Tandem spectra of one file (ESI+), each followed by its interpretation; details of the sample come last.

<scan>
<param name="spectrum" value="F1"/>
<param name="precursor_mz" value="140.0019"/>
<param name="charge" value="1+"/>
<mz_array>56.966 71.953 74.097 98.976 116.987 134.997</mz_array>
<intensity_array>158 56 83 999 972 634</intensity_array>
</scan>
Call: Likely inorganic or metal-containing ion. Retention 16.3 min.

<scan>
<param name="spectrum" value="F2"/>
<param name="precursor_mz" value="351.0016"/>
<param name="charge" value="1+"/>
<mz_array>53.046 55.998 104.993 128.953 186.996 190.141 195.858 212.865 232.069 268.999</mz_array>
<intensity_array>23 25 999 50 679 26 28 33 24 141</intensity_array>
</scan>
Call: Probably not a sample metabolite as such: salt cluster ion, C8H12O8Na5+. Retention 16.5 min.

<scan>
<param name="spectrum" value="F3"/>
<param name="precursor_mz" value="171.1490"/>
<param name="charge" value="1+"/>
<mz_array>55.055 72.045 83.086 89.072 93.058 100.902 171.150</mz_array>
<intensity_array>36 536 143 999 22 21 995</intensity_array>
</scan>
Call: Low-mass fragments fit 89.072 C3H9N2O+, 83.086 C6H11+, 72.045 C3H6NO+. Retention 16.6 min.

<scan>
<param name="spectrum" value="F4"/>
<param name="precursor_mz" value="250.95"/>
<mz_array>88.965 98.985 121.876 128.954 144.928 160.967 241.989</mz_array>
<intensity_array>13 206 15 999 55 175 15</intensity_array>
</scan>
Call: Likely inorganic or metal-containing ion. Retention 16.6 min.

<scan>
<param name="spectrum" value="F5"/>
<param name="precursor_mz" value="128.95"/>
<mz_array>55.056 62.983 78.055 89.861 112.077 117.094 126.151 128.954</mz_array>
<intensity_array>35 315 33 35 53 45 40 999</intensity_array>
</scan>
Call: Unassigned. Retention 16.4 min.

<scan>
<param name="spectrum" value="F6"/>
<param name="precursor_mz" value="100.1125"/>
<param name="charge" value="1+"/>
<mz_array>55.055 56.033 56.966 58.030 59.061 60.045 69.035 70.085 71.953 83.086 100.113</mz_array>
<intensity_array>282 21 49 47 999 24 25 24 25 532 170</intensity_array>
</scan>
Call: Low-mass fragments fit 83.086 C6H11+, 55.055 C4H7+. Retention 16.3 min.

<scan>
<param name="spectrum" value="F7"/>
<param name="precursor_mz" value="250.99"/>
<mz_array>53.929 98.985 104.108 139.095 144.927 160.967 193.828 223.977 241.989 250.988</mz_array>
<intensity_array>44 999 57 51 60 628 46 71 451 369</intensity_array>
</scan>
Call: Likely inorganic or metal-containing ion. Retention 16.2 min.

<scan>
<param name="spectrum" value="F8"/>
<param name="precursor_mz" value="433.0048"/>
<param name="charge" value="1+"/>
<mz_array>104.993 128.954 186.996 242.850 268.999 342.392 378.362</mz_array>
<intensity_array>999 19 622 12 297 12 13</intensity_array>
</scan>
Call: Probably not a sample metabolite as such: salt cluster ion, C10H15O10Na6+. Retention 16.6 min.

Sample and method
Sample origin: Rhodospirillales_bacterium
MS platform: Q Exactive
Preparation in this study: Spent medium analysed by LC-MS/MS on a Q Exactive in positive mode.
Sample metadata: method: Q Exactive, positive mode, LC-MS/MS; strain: URHD0017; treatment: bacterial isolate incubation in plant exudates; material: spent medium
Data set: Avena isolates exudates uptake
